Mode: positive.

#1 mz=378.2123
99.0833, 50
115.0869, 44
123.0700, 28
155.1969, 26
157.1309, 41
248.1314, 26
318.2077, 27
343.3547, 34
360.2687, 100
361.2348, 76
Small ions: 115.0869 C5H11N2O+. RT 1050 s.

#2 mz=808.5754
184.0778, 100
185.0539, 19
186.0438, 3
Ion formula probably C46H81NO8P+. The selected precursor is its M+2 isotope peak. RT 1051 s.

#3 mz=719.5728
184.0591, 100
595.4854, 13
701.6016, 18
Ion formula probably C39H80N2O7P+. A better scan would help confirm this. RT 1053 s.

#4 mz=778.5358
146.9821, 50 <C2H5NaO4P+>
463.2228, 3
573.4885, 28 <C37H65O4+>
595.4710, 100
596.4797, 2
719.4636, 57 <C39H69NaO8P+ (loss of C3H9N)>
778.5367, 32 <C42H78NNaO8P+ precursor>
Ion formula probably C42H78NNaO8P+. RT 1058 s.

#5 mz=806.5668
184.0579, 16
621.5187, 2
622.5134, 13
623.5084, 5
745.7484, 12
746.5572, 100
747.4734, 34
Ion formula probably C46H81NO8P+. A better scan would help confirm this. RT 1065 s.

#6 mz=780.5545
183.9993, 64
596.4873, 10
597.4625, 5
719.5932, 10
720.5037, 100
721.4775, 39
Ion formula probably C44H79NO8P+. RT 1066 s.

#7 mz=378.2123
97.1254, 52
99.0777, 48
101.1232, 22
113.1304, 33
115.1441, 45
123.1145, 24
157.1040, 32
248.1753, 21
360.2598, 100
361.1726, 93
Ion formula probably C17H32NO8+. A better scan would help confirm this. RT 1073 s.

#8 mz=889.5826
146.9816, 23
184.0733, 14 <C9H12O4+•>
341.3065, 8 <C21H41O3+>
345.2785, 9 <C23H37O2+>
363.2966, 6
599.5048, 11 <C39H67O4+>
621.4863, 75 <C34H70O7P+>
629.5510, 19 <C41H73O4+>
745.4785, 84
804.5515, 100 <C43H81O11P+•>
Probably PI 38:3, C47H85O13P, as [M+H]+. A better scan would help confirm this. RT 1074 s.

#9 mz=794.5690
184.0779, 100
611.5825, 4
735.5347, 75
Ion formula probably C45H81NO8P+. Much of the strong signal is not assigned to this ion. RT 1083 s.

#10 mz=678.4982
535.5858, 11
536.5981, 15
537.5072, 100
Reads as inorganic or metal-containing ion. A better scan would help confirm this. RT 1090 s.

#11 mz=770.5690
184.0237, 100 <C7H6NO5+>
645.5697, 20
646.5567, 21 <C37H77NO5P+>
Likely formula C43H80NO8P ([M+H]+, ion C43H81NO8P+). Class: Glycerophospholipids. RT 1095 s.

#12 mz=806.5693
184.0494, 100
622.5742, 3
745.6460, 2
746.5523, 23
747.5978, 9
Ion formula probably C46H81NO8P+. RT 1118 s.

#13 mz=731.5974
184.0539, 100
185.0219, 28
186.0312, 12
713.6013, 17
Ion formula probably C41H82N2O6P+. The selected precursor is its M+2 isotope peak. RT 1120 s.

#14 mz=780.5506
146.9818, 61 <C2H5NaO4P+>
160.0146, 9
334.2995, 8
477.8441, 9
575.5034, 42
597.4857, 100
635.1911, 8
655.0023, 11
721.4766, 72 <C39H71NaO8P+ (loss of C3H9N)>
780.5572, 38 <C42H80NNaO8P+ precursor>
Likely formula C42H80NO8P ([M+Na]+, ion C42H80NNaO8P+). RT 1141 s.

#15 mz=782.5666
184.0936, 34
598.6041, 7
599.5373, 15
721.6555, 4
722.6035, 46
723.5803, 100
Ion formula probably C42H82NNaO8P+. RT 1145 s.

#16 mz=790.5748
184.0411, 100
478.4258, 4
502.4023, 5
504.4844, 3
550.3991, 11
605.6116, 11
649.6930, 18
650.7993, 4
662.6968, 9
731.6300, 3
Ion formula probably C46H81NO7P+. RT 1159 s.

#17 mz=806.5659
146.9819, 49 <C2H5NaO4P+>
184.0735, 5
465.2378, 3
601.5192, 27
623.5016, 100
747.4936, 55 <C41H73NaO8P+ (loss of C3H9N)>
806.5679, 34 <C44H82NNaO8P+ precursor>
Probably PC 36:3, C44H82NO8P, as [M+Na]+. RT 1162 s.

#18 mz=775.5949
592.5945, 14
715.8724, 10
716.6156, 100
Ion formula probably C42H84N2O8P+. RT 1170 s.

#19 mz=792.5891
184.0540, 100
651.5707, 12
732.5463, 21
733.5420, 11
Ion formula probably C46H83NO7P+. A better scan would help confirm this. RT 1176 s.

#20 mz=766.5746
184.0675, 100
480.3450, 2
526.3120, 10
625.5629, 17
Ion formula probably C44H81NO7P+. Much of the strong signal is not assigned to this ion. RT 1181 s.

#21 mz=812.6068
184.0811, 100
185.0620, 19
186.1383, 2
Ion formula probably C46H85NO8P+. The selected precursor is its M+2 isotope peak. RT 1188 s.

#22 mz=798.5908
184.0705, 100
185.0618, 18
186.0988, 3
Composition C45H83NO8P+; not identified further. The selected precursor is its M+2 isotope peak. RT 1190 s.

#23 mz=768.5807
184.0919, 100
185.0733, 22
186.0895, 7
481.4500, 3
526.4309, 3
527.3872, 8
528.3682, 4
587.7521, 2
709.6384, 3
Ion formula probably C44H81NO7P+. The selected precursor is its M+2 isotope peak. RT 1191 s.

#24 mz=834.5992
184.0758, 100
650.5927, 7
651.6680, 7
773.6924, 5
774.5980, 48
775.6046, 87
Composition C48H85NO8P+; not identified further. A better scan would help confirm this. RT 1192 s.

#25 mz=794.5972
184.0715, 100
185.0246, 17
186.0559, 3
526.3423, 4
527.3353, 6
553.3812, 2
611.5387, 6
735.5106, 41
Ion formula probably C46H83NO7P+. The selected precursor is its M+2 isotope peak. RT 1196 s.

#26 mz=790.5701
146.9820, 13 <C2H5NaO4P+>
585.5244, 15
607.5070, 36
731.4991, 100 <C41H73NaO7P+ (loss of C3H9N)>
790.5729, 19 <C44H82NNaO7P+ precursor>
Likely formula C44H82NO7P ([M+Na]+, ion C44H82NNaO7P+). RT 1203 s.

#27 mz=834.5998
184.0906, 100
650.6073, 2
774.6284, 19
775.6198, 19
Ion formula probably C48H85NO8P+. Much of the strong signal is not assigned to this ion. RT 1214 s.

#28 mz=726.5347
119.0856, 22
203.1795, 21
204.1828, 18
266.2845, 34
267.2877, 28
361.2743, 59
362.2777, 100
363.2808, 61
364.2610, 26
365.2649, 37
Ion formula probably C41H75NO7P+. The selected precursor is its M+2 isotope peak. RT 1216 s.

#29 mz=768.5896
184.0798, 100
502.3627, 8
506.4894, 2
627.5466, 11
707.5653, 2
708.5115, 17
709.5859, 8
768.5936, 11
Ion formula probably C44H83NO7P+. RT 1218 s.

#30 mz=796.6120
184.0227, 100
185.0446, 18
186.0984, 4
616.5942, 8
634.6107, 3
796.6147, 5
Ion formula probably C46H85NO7P+. The selected precursor is its M+2 isotope peak. RT 1218 s.

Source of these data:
Organism or sample type: Homo sapiens
MS platform: LTQ Velos ETD
This injection: material: blood plasma; method: LC-MS/MS lipidomics positive mode; clinical group: undiagnosed disease network participant (proband or relative)
Project: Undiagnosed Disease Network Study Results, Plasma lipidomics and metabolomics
